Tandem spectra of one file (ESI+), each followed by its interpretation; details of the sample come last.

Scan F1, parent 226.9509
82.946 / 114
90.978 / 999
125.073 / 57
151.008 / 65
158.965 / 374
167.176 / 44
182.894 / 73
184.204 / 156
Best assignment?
Probably not a sample metabolite as such: salt cluster ion, C3H3O6Na4+. (p = 0.97). Retention 588 s.

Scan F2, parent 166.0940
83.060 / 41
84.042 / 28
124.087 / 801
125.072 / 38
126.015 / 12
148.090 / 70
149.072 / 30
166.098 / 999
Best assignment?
Ion formula probably C10H13O2+. The selected precursor is its M+1 isotope peak. Retention 565 s.

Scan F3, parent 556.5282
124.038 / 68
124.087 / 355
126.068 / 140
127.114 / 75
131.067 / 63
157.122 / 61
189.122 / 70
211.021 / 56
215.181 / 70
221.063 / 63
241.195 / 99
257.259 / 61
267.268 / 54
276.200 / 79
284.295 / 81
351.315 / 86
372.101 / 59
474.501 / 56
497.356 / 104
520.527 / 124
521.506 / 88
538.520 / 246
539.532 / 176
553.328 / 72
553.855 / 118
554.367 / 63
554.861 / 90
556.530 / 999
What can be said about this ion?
Composition C34H70NO4+; not identified further. A better scan would help confirm this. Retention 562 s.

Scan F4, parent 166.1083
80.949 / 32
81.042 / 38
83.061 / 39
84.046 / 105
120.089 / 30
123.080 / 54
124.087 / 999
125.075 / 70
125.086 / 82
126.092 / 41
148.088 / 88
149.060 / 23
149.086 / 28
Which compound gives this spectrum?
No formula scored well. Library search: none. Retention 598 s.

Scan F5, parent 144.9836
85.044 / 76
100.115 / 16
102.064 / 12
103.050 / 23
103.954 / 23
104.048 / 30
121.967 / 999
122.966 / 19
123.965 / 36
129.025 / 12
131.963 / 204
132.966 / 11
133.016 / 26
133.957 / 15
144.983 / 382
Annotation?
Ion formula probably C5H2N2NaS+. A better scan would help confirm this. Some main peaks are unassigned, so the spectrum may be mixed. Retention 588 s.

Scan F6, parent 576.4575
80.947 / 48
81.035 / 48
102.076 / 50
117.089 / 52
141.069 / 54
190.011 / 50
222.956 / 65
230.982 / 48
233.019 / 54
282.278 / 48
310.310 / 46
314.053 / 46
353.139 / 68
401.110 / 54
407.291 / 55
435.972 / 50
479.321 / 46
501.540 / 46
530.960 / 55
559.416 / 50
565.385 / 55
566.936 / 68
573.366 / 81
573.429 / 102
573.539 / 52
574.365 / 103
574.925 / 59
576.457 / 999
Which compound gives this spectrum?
Ion formula probably C33H63NNaO5+. Another ion of the same compound would help confirm this. Retention 574 s.

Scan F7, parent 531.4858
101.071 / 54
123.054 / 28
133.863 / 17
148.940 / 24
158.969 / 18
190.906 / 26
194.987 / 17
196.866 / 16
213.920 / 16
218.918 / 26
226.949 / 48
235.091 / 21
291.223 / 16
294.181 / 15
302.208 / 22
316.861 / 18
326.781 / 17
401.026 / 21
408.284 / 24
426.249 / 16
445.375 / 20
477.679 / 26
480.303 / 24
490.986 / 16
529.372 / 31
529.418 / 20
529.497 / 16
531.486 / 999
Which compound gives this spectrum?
Ion formula probably C32H64N2NaO2+. Another ion of the same compound would help confirm this. Retention 584 s.

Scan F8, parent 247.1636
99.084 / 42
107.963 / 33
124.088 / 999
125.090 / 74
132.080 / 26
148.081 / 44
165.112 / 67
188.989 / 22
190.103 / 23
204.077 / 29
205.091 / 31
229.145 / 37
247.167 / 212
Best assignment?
Ion formula probably C11H23N2O4+. A better scan would help confirm this. (p = 0.66). Retention 570 s.
Peaks: 247.167 = C11H23N2O4+ precursor | 165.112 = C7H17O4+ (C4H6N2 lost)

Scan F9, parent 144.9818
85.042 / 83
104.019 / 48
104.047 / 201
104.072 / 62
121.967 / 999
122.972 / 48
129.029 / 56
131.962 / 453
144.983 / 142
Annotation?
Likely inorganic or metal-containing ion. (p = 0.80). Retention 572 s.

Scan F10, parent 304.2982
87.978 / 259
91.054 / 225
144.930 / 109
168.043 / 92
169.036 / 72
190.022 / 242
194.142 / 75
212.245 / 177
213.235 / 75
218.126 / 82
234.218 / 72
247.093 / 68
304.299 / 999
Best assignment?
Ion formula probably C21H38N+. A better scan would help confirm this. Retention 593 s.

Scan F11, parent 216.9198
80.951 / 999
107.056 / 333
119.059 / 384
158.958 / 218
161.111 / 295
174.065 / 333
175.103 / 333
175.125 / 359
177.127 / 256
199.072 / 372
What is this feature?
Likely inorganic or metal-containing ion. A better scan would help confirm this. (p = 0.75). Retention 587 s.

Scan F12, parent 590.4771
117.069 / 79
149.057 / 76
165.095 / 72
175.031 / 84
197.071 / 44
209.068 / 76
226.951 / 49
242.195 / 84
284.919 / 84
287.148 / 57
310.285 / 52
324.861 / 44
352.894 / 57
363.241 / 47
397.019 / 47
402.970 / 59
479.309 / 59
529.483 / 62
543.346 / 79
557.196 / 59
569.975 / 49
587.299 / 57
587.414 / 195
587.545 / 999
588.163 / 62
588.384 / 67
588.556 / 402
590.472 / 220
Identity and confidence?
Ion formula probably C34H65NNaO5+. Another ion of the same compound would help confirm this. Some main peaks are unassigned, so the spectrum may be mixed. Retention 584 s.

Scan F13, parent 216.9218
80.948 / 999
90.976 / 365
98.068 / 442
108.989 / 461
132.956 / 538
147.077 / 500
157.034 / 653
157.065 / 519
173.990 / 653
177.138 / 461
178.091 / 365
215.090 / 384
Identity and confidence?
Probably not a sample metabolite as such: salt cluster ion, C2O2ClF3Na3+. A better scan would help confirm this. (p = 0.94). Retention 607 s.

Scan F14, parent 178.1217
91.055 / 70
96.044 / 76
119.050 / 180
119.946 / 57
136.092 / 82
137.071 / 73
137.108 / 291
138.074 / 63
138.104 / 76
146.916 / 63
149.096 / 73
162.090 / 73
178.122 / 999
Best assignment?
Composition C11H16NO+; not identified further. A better scan would help confirm this. Retention 568 s.

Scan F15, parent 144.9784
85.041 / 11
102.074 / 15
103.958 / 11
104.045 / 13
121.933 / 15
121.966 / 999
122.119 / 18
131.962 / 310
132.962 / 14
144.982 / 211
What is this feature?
Likely inorganic or metal-containing ion. (p = 0.80). Retention 604 s.

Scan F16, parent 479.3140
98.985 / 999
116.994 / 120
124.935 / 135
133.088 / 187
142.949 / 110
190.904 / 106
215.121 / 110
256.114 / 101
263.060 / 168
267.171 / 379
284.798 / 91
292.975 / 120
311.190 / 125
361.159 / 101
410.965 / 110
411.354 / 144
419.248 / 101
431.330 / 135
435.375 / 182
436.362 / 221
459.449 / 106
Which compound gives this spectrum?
Ion formula probably C29H44NaO4+. Another ion of the same compound would help confirm this. Retention 572 s.

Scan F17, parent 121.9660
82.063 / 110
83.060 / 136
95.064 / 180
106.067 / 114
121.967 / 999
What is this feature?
Likely inorganic or metal-containing ion. A better scan would help confirm this. (p = 0.58). Retention 595 s.

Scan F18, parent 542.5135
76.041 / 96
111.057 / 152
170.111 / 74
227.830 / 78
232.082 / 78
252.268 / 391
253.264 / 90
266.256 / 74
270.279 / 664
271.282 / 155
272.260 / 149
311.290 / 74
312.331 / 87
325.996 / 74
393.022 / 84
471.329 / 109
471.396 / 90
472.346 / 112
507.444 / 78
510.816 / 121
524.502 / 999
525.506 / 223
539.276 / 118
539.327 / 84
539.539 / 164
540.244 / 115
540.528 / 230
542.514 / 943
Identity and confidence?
Probably Cer 33:0;O3, C33H67NO4, as [M+H]+. (p = 0.75). Retention 564 s.
Peaks: 542.514 = C33H68NO4+ precursor | 524.502 = C33H66NO3+ (H2O lost) | 272.260 = C16H34NO2+ | 270.279 = C17H36NO+ | 252.268 = C17H34N+

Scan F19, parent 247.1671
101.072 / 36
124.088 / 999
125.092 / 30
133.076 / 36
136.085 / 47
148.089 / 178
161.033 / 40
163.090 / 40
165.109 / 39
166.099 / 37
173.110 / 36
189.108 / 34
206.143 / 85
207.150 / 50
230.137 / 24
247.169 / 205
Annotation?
Ion formula probably C12H19N6+. A better scan would help confirm this. Retention 570 s.

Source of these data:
Organism: Homo sapiens
MS platform: maXis impact HD
Preparation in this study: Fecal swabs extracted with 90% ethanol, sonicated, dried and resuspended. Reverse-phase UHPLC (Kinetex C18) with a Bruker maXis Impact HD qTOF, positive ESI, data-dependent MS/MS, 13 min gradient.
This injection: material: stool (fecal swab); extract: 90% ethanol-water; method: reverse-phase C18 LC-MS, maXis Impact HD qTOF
Title: American Gut Phase 1 - Metabolomics
Tags: human, stool, fecal, metabolome
